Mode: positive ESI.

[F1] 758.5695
86.098 | 22,
125.001 | 49 "C2H6O4P+",
184.075 | 999 "C5H15NO4P+",
185.078 | 61,
758.569 | 380 "C42H81NO8P+ (precursor)"
A weak lead: PC 34:2, C42H80NO8P, [M+H]+. Confidence 0.54. RT = 10.8 min

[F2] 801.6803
86.097 | 83 "C5H12N+",
125.001 | 62 "C2H6O4P+",
146.982 | 55,
184.075 | 999 "C5H15NO4P+",
185.078 | 30,
195.065 | 24,
209.074 | 24,
286.143 | 35,
419.189 | 23,
475.693 | 23,
478.325 | 25,
502.333 | 43,
755.382 | 23,
797.573 | 30,
798.542 | 35,
798.614 | 39,
799.659 | 46,
801.674 | 109
A weak lead: SM 41:1;O2, C46H93N2O6P, [M+H]+. Confidence 0.58. RT = 10.9 min

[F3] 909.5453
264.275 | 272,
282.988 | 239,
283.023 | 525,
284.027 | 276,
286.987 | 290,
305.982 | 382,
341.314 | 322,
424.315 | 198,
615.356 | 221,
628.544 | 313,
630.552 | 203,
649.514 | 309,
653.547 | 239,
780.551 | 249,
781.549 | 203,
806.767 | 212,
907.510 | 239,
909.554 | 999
Probably PI 38:4, C47H83O13P, as [M+Na]+. Confidence 0.75. RT = 10.9 min

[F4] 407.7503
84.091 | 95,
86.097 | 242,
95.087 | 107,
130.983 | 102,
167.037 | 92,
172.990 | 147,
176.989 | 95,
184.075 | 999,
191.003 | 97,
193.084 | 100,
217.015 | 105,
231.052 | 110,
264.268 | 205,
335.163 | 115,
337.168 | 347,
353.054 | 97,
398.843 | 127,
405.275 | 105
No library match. Formula: undetermined. RT = 11.2 min

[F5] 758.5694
86.098 | 24,
125.001 | 51 "C2H6O4P+",
184.075 | 999 "C5H15NO4P+",
185.077 | 56,
758.569 | 440 "C42H81NO8P+ (precursor)"
A weak lead: PC 34:2, C42H80NO8P, [M+H]+. Confidence 0.54. RT = 11.4 min

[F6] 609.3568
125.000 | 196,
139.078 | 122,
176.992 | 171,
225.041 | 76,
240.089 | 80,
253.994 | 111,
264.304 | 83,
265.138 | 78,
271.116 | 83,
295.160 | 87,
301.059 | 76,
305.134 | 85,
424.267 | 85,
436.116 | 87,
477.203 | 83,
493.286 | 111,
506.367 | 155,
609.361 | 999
Reads as siloxane background ion. A better scan would help confirm this. Confidence 0.77. RT = 11.5 min

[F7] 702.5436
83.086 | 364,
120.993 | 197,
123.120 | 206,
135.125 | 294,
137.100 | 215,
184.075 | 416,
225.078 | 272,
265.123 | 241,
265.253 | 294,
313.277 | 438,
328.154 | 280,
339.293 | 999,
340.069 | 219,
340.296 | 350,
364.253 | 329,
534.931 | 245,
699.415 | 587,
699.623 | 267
Likely formula C39H76NO7P ([M+H]+, ion C39H77NO7P+). RT = 11.8 min

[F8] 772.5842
86.097 | 22,
125.002 | 93,
184.075 | 999 "C5H15NO4P+",
185.080 | 60,
772.587 | 329 "C43H83NO8P+ (precursor)"
Ion formula probably C43H83NO8P+. Likely class: Glycerophospholipids. A better scan would help confirm this. Confidence 0.74. RT = 11.8 min

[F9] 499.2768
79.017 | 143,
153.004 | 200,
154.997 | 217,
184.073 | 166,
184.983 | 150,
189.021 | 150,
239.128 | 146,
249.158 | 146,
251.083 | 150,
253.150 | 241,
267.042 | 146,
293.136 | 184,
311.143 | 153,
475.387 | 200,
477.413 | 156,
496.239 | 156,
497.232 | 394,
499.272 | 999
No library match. Formula: undetermined. RT = 12.7 min

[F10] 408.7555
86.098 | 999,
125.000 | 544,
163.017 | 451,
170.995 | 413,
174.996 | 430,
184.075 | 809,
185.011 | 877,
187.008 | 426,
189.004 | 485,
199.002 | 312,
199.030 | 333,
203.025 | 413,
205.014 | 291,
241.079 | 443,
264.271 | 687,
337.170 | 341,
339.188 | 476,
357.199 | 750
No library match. Formula: undetermined. RT = 12.7 min

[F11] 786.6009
86.098 | 31,
125.002 | 59,
146.983 | 43,
184.075 | 999 "C5H15NO4P+",
185.078 | 63,
504.341 | 27,
782.562 | 74,
783.569 | 50,
784.587 | 62,
786.601 | 183 "C44H85NO8P+ (precursor)"
Composition C44H85NO8P+; not identified further. Likely class: Glycerophospholipids. A better scan would help confirm this. Confidence 0.97. RT = 12.9 min

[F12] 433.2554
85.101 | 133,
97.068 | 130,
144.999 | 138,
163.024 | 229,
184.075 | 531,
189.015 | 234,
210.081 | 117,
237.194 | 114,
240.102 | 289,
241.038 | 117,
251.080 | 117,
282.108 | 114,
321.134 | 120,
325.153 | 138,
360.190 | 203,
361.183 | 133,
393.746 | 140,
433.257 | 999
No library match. Formula: undetermined. RT = 12.9 min

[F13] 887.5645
79.056 | 81,
85.103 | 115,
97.104 | 70,
135.083 | 64,
161.136 | 78,
184.080 | 58,
203.183 | 73,
267.274 | 64,
305.985 | 66,
341.303 | 210,
627.535 | 999 "C41H71O4+",
628.536 | 533,
629.535 | 125 "C44H69O2+",
782.551 | 67,
883.518 | 94,
884.494 | 86,
885.523 | 97,
885.577 | 87
Probably PI 38:4, C47H83O13P, as [M+H]+. Confidence 0.85. RT = 13.1 min

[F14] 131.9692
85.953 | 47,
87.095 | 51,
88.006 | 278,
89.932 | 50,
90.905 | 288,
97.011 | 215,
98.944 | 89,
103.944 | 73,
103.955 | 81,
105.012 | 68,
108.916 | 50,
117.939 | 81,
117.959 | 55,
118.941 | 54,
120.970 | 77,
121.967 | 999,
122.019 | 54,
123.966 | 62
Reads as inorganic or metal-containing ion. Confidence 0.65. RT = 13.3 min

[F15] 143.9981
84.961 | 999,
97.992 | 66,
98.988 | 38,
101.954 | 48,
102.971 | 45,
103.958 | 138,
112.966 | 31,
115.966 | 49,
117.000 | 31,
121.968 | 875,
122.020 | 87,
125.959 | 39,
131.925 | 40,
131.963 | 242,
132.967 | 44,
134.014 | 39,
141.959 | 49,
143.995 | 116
Reads as inorganic or metal-containing ion. Confidence 0.80. RT = 13.5 min

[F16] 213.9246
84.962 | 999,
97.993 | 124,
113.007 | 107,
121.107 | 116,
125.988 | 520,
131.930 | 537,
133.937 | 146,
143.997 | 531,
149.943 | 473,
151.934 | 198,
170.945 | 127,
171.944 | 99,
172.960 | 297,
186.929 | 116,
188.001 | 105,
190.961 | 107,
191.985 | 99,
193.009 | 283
Reads as inorganic or metal-containing ion. Confidence 0.65. RT = 13.8 min

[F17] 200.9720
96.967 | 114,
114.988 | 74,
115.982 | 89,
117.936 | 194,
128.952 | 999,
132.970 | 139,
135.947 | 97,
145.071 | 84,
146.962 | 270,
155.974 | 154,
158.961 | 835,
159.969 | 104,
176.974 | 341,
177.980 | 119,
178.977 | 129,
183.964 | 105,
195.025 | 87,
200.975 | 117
Reads as inorganic or metal-containing ion. Confidence 0.80. RT = 14.4 min

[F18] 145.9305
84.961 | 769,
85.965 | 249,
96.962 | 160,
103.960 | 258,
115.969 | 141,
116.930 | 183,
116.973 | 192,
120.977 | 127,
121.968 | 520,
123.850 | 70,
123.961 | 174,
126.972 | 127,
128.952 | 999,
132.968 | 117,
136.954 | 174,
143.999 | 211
Reads as inorganic or metal-containing ion. Confidence 0.65. RT = 15.0 min

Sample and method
MS platform: maXis 4G
Run type: blank
Title: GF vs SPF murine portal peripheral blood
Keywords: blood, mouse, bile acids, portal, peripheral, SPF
